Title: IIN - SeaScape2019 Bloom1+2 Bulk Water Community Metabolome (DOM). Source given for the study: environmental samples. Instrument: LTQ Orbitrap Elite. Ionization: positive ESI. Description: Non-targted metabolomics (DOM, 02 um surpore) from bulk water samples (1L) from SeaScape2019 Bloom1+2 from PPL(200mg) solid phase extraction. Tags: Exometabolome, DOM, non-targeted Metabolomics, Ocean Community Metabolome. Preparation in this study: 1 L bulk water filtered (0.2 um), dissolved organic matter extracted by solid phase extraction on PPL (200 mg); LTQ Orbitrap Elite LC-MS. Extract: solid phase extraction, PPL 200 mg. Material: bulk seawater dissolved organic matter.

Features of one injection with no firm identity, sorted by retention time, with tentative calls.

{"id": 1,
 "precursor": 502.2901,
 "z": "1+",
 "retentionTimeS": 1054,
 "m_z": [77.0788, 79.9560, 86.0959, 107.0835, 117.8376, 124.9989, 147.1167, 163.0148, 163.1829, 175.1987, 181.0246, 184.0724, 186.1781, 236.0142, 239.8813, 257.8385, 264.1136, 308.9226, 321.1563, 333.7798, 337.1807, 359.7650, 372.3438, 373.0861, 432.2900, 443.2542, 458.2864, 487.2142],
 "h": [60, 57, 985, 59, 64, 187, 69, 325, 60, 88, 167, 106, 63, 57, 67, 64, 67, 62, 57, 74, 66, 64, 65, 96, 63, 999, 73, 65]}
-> Likely formula C25H44NO7P ([M+H]+, ion C25H45NO7P+). Class: Glycerophospholipids. This scan alone may not settle the call.
Candidates for C25H44NO7P [M+H]+, with the chance of each: C[N+](C)(C)CCOP(=O)([O-])OCC(O)COC(=O)CCCCCCCCCCc1ccccc1 (in silico) (6%); not listed (94%)

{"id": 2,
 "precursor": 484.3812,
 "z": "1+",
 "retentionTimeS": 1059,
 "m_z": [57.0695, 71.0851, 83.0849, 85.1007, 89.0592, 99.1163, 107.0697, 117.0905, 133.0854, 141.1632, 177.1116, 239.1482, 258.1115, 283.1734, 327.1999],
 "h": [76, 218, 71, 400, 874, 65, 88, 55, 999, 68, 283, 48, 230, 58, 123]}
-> Tentatively CCCCCCCCCCOCCOCCOCCOCCOCCOCCOCCO or a related isomer (C24H50O8, [M+NH4]+). Class: Organooxygen compounds.
Candidates for C24H50O8 [M+NH4]+, with the chance of each: CCCCCCCCCCOCCOCCOCCOCCOCCOCCOCCO (66%); not listed (34%)

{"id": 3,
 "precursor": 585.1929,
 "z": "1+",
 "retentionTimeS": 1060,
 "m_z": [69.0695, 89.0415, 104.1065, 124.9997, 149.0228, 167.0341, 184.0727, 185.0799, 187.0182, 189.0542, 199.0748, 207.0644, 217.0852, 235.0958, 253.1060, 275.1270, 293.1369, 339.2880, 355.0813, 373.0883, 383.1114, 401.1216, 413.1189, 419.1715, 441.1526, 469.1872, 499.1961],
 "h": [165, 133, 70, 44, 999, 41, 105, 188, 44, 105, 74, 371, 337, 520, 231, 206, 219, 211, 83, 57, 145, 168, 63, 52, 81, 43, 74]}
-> Likely formula C30H32O12 ([M+H]+, ion C30H33O12+). Class: Carboxylic acids and derivatives.

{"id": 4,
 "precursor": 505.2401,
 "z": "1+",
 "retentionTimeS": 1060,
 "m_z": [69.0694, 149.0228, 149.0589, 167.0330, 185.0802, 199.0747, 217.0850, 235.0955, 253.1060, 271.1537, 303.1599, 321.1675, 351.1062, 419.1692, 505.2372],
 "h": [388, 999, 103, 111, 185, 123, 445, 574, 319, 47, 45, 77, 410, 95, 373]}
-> Tentative composition C27H37O9+.

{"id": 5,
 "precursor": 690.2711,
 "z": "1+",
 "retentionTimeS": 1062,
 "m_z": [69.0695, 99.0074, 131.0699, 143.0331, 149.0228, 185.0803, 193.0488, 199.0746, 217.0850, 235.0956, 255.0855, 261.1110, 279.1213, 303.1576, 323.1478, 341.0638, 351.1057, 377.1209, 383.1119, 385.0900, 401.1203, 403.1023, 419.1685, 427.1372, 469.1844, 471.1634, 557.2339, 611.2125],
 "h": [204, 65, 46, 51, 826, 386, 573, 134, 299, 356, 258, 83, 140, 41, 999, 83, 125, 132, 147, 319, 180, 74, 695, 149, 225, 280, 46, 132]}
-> Likely formula C34H40O14 ([M+NH4]+, ion C34H44NO14+).

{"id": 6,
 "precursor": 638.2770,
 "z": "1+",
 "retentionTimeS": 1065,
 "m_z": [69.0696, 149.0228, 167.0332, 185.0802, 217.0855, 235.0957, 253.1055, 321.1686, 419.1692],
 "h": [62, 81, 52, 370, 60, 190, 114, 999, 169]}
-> Likely formula C31H40O13 ([M+NH4]+, ion C31H44NO13+). Class: Carboxylic acids and derivatives.

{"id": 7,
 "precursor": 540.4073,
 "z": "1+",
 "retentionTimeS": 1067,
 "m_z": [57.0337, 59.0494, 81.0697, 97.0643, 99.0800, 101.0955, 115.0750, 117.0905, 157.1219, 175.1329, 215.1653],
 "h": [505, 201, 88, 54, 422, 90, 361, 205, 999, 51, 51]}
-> Likely formula C27H54O9 ([M+NH4]+, ion C27H58NO9+). Class: Organooxygen compounds.
Candidates for C27H54O9 [M+NH4]+, with the chance of each: C=CCOCC(C)OCC(C)OCC(C)OCC(C)OCC(C)OCC(C)OCC(C)OCC(C)O (in silico) (19%); C=CCOC(C)COC(C)COC(C)COC(C)COC(C)COC(C)COC(C)COC(C)CO (in silico) (3%); not listed (78%)

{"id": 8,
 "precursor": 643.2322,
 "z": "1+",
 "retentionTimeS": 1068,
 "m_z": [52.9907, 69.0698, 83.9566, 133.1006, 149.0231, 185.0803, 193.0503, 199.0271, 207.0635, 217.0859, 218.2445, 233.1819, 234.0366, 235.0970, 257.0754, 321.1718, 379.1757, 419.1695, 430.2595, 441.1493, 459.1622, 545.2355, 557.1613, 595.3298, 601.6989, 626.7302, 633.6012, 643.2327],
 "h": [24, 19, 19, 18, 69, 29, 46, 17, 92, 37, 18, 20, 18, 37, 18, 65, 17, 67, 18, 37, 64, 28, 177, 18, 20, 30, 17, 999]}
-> Likely formula C31H40O13 ([M+Na]+, ion C31H40NaO13+). This ion alone may not settle the call.

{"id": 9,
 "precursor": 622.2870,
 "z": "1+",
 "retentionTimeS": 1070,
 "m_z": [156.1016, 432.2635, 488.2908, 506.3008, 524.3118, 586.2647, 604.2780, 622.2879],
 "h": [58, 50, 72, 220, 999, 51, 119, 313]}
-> Losses from the precursor: H2O to 604.2780, H3PO4 to 524.3118. Low-mass fragments fit 156.1016 C8H14NO2+.

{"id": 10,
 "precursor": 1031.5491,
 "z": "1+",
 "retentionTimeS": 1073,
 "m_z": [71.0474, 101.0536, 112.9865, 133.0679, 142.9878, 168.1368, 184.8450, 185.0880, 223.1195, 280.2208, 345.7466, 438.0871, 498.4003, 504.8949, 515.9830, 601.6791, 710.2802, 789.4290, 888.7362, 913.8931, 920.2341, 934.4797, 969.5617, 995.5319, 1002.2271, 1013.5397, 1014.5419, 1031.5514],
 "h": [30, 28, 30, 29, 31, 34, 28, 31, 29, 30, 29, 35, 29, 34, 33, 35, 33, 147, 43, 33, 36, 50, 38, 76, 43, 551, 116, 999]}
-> Losses from the precursor: H2O to 1013.5397, 2 H2O to 995.5319.

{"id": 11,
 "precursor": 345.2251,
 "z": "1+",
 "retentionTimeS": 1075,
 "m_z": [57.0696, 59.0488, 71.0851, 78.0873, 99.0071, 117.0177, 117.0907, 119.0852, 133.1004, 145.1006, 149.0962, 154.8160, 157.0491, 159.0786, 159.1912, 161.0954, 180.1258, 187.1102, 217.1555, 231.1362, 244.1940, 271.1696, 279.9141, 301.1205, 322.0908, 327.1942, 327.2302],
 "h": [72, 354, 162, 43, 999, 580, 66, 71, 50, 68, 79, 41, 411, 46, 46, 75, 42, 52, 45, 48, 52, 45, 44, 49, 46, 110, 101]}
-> Likely formula C18H32O6 ([M+H]+, ion C18H33O6+).
Candidates for C18H32O6 [M+H]+, with the chance of each: bis(3-butoxypropyl) (Z)-but-2-enedioate, CCCCOCCCOC(=O)C=CC(=O)OCCCOCCCC (13%); CCCCCCCCOC(=O)C=CC(=O)OOOC(C)(C)CCC (8%); bis[1-(3-methylbutoxy)ethyl] (E)-but-2-enedioate, CC(C)CCOC(C)OC(=O)C=CC(=O)OC(C)OCCC(C)C (3%); not listed (76%)

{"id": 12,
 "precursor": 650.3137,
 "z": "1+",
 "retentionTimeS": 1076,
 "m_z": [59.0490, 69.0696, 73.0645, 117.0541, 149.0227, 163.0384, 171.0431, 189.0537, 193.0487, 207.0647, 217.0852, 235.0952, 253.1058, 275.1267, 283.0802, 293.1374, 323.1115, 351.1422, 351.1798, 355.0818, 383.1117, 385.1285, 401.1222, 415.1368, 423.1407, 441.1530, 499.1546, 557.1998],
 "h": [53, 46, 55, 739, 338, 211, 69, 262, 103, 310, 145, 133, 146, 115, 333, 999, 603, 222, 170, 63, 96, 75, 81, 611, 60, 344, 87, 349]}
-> Tentative composition C33H48NO12+. This ion alone may not settle the call.

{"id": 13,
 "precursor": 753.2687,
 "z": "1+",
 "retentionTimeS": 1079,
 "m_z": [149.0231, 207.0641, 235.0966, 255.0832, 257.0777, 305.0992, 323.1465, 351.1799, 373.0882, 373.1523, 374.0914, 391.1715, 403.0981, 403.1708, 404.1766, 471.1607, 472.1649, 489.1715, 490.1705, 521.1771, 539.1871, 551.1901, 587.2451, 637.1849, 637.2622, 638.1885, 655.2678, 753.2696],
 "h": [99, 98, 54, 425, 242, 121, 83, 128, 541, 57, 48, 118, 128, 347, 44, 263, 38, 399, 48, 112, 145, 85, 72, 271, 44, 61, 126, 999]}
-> Likely formula C37H46O15 ([M+Na]+, ion C37H46NaO15+).

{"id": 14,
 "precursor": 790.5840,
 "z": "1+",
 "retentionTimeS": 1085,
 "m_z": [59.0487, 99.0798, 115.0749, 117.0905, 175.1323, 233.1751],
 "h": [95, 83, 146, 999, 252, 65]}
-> Likely CC(O)COC(C)COC(C)COC(C)COC(C)COC(C)COC(C)COC(C)COC(C)COC(C)COC(C)COC(C)COC(C)CO (C39H80O14, [M+NH4]+). Class: Organooxygen compounds.
Candidates for C39H80O14 [M+NH4]+, with the chance of each: CC(O)COC(C)COC(C)COC(C)COC(C)COC(C)COC(C)COC(C)COC(C)COC(C)COC(C)COC(C)COC(C)CO (75%); not listed (25%)

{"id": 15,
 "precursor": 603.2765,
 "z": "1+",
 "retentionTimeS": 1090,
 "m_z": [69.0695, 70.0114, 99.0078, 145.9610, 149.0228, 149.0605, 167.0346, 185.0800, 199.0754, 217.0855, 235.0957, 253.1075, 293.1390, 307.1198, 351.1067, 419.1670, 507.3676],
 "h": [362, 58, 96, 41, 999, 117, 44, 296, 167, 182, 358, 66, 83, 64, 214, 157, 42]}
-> Tentative composition C32H43O11+.

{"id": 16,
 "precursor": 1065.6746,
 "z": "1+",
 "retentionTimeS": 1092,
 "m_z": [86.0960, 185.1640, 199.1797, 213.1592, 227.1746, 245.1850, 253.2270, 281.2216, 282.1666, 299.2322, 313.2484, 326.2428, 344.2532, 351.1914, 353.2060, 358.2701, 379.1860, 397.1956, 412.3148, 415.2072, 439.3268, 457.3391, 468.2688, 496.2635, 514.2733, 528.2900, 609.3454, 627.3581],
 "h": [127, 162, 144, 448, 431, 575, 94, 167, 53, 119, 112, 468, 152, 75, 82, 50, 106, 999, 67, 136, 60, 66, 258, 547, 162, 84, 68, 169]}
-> Tentative composition C53H93N8O14+.

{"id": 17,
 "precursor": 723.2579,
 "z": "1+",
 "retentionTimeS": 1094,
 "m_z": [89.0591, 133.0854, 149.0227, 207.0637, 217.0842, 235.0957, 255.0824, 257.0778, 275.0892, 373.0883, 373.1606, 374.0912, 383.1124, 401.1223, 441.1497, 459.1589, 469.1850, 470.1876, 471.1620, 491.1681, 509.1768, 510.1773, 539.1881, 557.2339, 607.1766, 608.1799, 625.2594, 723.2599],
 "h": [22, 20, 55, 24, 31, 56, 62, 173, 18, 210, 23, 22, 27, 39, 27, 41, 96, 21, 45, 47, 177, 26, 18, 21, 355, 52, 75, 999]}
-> Likely formula C36H44O14 ([M+Na]+, ion C36H44NaO14+).

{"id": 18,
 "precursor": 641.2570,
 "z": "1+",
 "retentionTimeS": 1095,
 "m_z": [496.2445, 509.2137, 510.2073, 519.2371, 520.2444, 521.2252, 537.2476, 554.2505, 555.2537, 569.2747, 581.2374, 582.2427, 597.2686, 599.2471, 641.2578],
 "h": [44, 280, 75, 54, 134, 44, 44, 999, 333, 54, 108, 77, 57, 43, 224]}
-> Formula candidates: C35H37N4O8+, score 0.23. Losses from the precursor: C2H4O2 to 581.2374.

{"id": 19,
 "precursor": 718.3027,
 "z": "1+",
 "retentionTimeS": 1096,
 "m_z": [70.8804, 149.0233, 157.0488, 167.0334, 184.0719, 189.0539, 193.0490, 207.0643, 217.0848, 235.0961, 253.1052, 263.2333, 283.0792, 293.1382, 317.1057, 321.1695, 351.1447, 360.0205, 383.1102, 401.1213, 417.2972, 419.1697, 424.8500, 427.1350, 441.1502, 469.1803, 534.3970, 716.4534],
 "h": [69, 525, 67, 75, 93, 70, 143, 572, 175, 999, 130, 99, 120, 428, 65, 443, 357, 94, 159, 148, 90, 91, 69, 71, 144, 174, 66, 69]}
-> Tentative composition C36H48NO14+.
